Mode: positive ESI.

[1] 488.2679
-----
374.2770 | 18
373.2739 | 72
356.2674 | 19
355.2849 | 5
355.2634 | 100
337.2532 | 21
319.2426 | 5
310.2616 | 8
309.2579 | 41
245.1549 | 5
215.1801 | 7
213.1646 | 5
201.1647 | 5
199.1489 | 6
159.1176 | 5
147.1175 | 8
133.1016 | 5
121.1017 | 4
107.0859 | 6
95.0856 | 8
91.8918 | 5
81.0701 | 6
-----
Ion C24H42NO7S+, likely [M+NH4]+ of C24H38O7S; structure open. Retention 248 s.

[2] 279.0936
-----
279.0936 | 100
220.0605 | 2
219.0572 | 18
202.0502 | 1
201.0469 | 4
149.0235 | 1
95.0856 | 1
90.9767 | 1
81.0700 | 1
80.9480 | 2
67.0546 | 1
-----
Best ion formula, uncertain: C18H16OP+. Retention 253 s.

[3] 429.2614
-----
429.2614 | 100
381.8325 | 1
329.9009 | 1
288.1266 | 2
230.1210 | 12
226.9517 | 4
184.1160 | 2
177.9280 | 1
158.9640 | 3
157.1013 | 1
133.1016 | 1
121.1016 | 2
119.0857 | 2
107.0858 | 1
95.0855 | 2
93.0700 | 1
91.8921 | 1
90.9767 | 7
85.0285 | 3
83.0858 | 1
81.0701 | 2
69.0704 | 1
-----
Best ion formula, uncertain: C24H38NaO5+. A better scan would help confirm this. Retention 243 s.

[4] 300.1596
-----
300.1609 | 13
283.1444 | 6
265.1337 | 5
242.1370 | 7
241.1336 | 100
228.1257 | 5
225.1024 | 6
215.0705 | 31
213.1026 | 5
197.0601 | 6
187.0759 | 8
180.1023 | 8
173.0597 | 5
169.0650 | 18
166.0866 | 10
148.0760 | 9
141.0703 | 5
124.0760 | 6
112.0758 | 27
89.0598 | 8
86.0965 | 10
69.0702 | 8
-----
Best ion formula, uncertain: C18H22NO3+. Some main peaks are unassigned, so the spectrum may be mixed. Retention 243 s.

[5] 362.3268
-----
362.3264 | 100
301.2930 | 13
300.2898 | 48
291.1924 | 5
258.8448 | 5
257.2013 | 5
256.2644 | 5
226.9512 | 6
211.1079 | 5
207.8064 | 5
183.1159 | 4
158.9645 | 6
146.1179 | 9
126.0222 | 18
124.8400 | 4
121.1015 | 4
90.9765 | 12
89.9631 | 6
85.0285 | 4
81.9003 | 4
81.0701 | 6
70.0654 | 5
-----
Best ion formula, uncertain: C20H44NO4+. Retention 259 s.

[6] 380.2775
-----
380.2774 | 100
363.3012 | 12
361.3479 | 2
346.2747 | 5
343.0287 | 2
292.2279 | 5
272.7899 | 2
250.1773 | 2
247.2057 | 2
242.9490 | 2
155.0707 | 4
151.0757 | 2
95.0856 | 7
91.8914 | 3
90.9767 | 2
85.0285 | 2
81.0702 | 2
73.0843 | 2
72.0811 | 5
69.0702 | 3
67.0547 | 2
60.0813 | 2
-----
The ion is C20H39NNaO4+. Class: Organonitrogen compounds. This ion alone may not settle the call. Retention 252 s.
Peak formulas, by exact mass: 380.2774: C20H39NNaO4+ precursor | 292.2279: C18H30NO2+ | 250.1773: C13H25NNaO2+ | 247.2057: C17H27O+ | 155.0707: C8H11O3+ | 151.0757: C9H11O2+ | 95.0856: C7H11+ | 85.0285: C4H5O2+ | 81.0702: C6H9+ | 72.0811: C4H10N+ | 69.0702: C5H9+ | 67.0547: C5H7+ | 60.0813: C3H10N+

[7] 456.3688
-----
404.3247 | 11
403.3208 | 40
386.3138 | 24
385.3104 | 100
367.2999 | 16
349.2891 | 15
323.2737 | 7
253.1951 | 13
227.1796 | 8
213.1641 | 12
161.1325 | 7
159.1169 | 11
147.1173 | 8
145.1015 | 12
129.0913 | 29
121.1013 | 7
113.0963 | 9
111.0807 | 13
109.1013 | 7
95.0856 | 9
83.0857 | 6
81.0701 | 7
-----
Tentatively CC(O)C(O)CCC(C)C1CCC2C3C(O)CC4CC(O)CCC4(C)C3CC(O)C12C or a related isomer (C26H46O5, [M+NH4]+). Class: Steroids and steroid derivatives. Retention 251 s.
Possible structures for C26H46O5 [M+NH4]+ (probability): 22% CC(O)C(O)CCC(C)C1CCC2C3C(O)CC4CC(O)CCC4(C)C3CC(O)C12C | 13% CC(CCC(O)CCO)C1CCC2C3C(O)CC4CC(O)CCC4(C)C3CC(O)C12C | 65% other
Peak formulas, by exact mass: 403.3208: C26H43O3+ | 385.3104: C26H41O2+ | 367.2999: C26H39O+ | 323.2737: C24H35+ | 227.1796: C17H23+ | 213.1641: C16H21+ | 161.1325: C12H17+ | 159.1169: C12H15+ | 147.1173: C11H15+ | 145.1015: C11H13+ | 129.0913: C7H13O2+ | 121.1013: C9H13+ | 113.0963: C7H13O+ | 111.0807: C7H11O+ | 109.1013: C8H13+ | 95.0856: C7H11+ | 83.0857: C6H11+ | 81.0701: C6H9+

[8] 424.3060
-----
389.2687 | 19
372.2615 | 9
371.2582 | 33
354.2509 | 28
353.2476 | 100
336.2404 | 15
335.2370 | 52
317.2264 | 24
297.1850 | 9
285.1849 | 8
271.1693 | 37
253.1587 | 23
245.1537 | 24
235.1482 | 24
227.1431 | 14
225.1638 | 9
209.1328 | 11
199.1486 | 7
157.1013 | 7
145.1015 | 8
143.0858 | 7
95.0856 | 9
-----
[M+NH4]+ of C24H38O5; best candidate, uncertain: 7-Ketodeoxycholic acid, CC(CCC(=O)O)C1CCC2C3C(=O)CC4CC(O)CCC4(C)C3CC(O)C12C. Class: Steroids and steroid derivatives. Retention 242 s.
Possible structures for C24H38O5 [M+NH4]+ (probability): 67% 7-Ketodeoxycholic acid, CC(CCC(=O)O)C1CCC2C3C(=O)CC4CC(O)CCC4(C)C3CC(O)C12C | 33% other
Peak formulas, by exact mass: 389.2687: C24H37O4+ | 371.2582: C24H35O3+ | 353.2476: C24H33O2+ | 335.2370: C24H31O+ | 227.1431: C16H19O+ | 225.1638: C17H21+ | 209.1328: C16H17+ | 199.1486: C15H19+ | 157.1013: C12H13+ | 145.1015: C11H13+ | 143.0858: C11H11+ | 95.0856: C7H11+

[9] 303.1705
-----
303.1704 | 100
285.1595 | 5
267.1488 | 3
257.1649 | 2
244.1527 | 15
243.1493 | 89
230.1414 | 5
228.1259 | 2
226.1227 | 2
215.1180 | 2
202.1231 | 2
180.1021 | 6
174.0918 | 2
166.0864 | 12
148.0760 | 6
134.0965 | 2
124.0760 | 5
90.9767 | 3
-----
Tentatively CCC1=C(C)C(=O)NC1=Cc1[nH]c(C)c(CCC(=O)O)c1C or a related isomer (C17H22N2O3, [M+H]+). Class: Tetrapyrroles and derivatives. Retention 238 s.
Possible structures for C17H22N2O3 [M+H]+ (probability): 29% CCC1=C(C)C(=O)NC1=Cc1[nH]c(C)c(CCC(=O)O)c1C | 5% CCC1=C(CC)C(=Cc2[nH]cc(CCC(=O)O)c2C)NC1=O | 4% CCC1=C(C)C(=O)NC1=Cc1cc(C)c(CCCC(=O)O)[nH]1 | 62% other
Peak formulas, by exact mass: 303.1704: C17H23N2O3+ precursor | 285.1595: C17H21N2O2+ | 243.1493: C15H19N2O+ | 180.1021: C10H14NO2+ | 166.0864: C9H12NO2+ | 148.0760: C9H10NO+ | 124.0760: C7H10NO+

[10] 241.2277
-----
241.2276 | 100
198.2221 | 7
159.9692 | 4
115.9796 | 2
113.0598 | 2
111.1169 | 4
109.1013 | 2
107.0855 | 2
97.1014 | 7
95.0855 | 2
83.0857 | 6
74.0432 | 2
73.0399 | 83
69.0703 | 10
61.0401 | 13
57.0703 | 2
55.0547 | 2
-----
Ion C14H29N2O+, likely [M+H]+ of C14H28N2O; structure open. Retention 251 s.
Possible structures for C14H28N2O [M+H]+ (probability): 8% 4-undecylimidazolidin-2-one, CCCCCCCCCCCC1CNC(=O)N1 | 7% 5,5-dipentyl-1,3-diazinan-2-one, CCCCCC1(CCCCC)CNC(=O)NC1 | 4% 4,5,6-tri(propan-2-yl)-1,3-diazepan-2-one, CC(C)C1CNC(=O)NC(C(C)C)C1C(C)C | 3% CCCCCC1(CCCCC)CCNC(=O)N1 (in silico) | 78% other
Peak formulas, by exact mass: 241.2276: C14H29N2O+ precursor | 198.2221: C13H28N+ | 111.1169: C8H15+ | 97.1014: C7H13+ | 83.0857: C6H11+ | 73.0399: C2H5N2O+ | 69.0703: C5H9+

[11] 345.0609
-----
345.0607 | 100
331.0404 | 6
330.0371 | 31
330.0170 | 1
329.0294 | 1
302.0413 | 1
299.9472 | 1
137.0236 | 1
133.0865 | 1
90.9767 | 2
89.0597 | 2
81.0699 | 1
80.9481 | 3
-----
Best ion formula, uncertain: C17H13O8+. A better scan would help confirm this. Retention 244 s.
Possible structures for C17H12O8 [M+H]+ (probability): 14% COc1cc2c(=O)oc3c(OC)c(O)cc4c(=O)oc(c1OC)c2c34 | 86% other
Peak formulas, by exact mass: 345.0607: C17H13O8+ precursor | 330.0371: C16H10O8+•

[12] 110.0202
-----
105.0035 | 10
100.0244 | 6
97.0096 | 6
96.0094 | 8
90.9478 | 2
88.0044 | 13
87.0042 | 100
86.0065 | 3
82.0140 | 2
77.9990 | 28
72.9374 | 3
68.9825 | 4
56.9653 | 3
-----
Probably not a sample metabolite as such: magnesium adduct ion, MgC2H4N3O+. Retention 256 s.

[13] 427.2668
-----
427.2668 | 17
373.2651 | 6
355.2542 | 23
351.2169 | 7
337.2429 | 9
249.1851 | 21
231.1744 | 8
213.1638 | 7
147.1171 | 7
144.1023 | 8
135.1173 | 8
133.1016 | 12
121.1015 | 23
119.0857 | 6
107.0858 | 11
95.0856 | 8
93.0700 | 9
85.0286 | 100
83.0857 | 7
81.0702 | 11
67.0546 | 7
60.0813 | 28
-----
By mass alone: 147.1171 C11H15+, 144.1023 C7H14NO2+, 135.1173 C10H15+, 133.1016 C10H13+, 121.1015 C9H13+, 119.0857 C9H11+, 107.0858 C8H11+, 95.0856 C7H11+, 93.0700 C7H9+, 85.0286 C4H5O2+, 83.0857 C6H11+, 81.0702 C6H9+, 67.0546 C5H7+, 60.0813 C3H10N+. Possible markers: 85.0286 (the acylcarnitine marker). Retention 241 s.

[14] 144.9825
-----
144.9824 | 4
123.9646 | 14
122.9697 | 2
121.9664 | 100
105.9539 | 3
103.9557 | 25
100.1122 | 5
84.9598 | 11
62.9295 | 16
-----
Likely inorganic or metal-containing ion. Retention 244 s.

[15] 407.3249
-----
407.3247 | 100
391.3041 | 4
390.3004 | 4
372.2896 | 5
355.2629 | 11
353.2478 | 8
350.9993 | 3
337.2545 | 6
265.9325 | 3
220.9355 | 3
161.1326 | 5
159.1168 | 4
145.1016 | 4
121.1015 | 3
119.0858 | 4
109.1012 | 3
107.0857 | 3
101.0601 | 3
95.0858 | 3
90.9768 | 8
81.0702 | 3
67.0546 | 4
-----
Best ion formula, uncertain: C22H44N2NaO3+. This ion alone may not settle the call. Retention 251 s.

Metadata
Organism: Homo sapiens
Instrument: Q Exactive
Preparation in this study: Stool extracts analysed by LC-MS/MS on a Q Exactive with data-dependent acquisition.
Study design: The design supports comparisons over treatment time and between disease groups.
This injection: material: feces; clinical group: Crohn's disease; time: week 4
Project: Untargeted Metabolomics Samples UCSD
Tags: untargeted metabolomics, LCMS
Accession: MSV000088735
